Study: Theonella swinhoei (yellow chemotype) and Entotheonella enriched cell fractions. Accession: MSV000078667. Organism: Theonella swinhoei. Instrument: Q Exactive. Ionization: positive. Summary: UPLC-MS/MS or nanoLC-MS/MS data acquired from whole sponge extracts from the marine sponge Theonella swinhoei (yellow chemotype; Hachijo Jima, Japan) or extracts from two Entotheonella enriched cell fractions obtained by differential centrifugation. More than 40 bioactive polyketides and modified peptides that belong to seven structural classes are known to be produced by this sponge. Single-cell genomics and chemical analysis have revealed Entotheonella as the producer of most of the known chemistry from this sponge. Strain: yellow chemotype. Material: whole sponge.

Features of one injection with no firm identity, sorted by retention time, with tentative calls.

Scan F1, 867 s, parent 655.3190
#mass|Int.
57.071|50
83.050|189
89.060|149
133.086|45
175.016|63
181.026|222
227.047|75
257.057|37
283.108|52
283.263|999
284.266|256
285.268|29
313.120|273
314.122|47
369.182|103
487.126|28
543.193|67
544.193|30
Small ions: 89.060 C4H9O2+, 83.050 C5H7O+.

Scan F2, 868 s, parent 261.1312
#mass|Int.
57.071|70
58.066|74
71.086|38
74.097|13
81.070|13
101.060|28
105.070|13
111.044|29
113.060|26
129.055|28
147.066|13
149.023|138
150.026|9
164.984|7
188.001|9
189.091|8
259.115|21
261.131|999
Small ions: 105.070 C8H9+, 81.070 C6H9+, 74.097 C4H12N+, 71.086 C5H11+.

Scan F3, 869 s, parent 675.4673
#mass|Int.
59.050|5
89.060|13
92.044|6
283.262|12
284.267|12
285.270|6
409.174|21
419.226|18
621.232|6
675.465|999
Ion C34H68NaO11+, likely [M+Na]+ of C34H68O11; structure open.

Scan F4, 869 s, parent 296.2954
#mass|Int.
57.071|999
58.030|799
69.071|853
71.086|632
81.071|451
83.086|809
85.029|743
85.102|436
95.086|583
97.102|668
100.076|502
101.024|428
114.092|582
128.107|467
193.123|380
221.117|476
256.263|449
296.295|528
A weak lead: FA 18:1 amide of methylamine, C19H37NO, [M+H]+.
Fragment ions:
  296.295 C19H38NO+ precursor
  128.107 C7H14NO+
  114.092 C6H12NO+
  100.076 C5H10NO+
  97.102 C7H13+
  95.086 C7H11+
  85.102 C6H13+
  83.086 C6H11+
  81.071 C6H9+
  71.086 C5H11+
  69.071 C5H9+
  58.030 C2H4NO+
  57.071 C4H9+

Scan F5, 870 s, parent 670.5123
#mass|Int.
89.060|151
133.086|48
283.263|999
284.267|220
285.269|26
Likely CCCCCCCCCCCCCCCC(=O)OCCOCCOCCOCCOCCOCCOCCOCCOCCO or a close isomer (C34H68O11, [M+NH4]+). Class: Fatty Acyls.
Possible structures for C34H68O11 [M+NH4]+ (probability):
  CCCCCCCCCCCCCCCC(=O)OCCOCCOCCOCCOCCOCCOCCOCCOCCO 71%
  not listed 29%
Fragment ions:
  283.263 C18H35O2+
  133.086 C6H13O3+
  89.060 C4H9O2+

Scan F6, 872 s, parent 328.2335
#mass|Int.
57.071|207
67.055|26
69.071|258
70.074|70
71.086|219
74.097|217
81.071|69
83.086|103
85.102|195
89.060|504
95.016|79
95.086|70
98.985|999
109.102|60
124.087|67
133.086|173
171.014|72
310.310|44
Ion formula probably C14H34NO7+.
Fragment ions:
  133.086 C6H13O3+
  109.102 C8H13+
  95.086 C7H11+
  89.060 C4H9O2+
  85.102 C6H13+
  83.086 C6H11+
  81.071 C6H9+
  71.086 C5H11+
  69.071 C5H9+
  57.071 C4H9+

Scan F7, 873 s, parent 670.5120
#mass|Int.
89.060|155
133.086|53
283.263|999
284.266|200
Likely CCCCCCCCCCCCCCCC(=O)OCCOCCOCCOCCOCCOCCOCCOCCOCCO or a close isomer (C34H68O11, [M+NH4]+). Class: Fatty Acyls.
Possible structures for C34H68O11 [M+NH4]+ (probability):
  CCCCCCCCCCCCCCCC(=O)OCCOCCOCCOCCOCCOCCOCCOCCOCCO 71%
  not listed 29%
Fragment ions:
  283.263 C18H35O2+
  133.086 C6H13O3+
  89.060 C4H9O2+

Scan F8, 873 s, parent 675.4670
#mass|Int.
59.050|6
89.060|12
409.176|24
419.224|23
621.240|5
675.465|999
Ion formula probably C34H68NaO11+. A better scan would help confirm this.
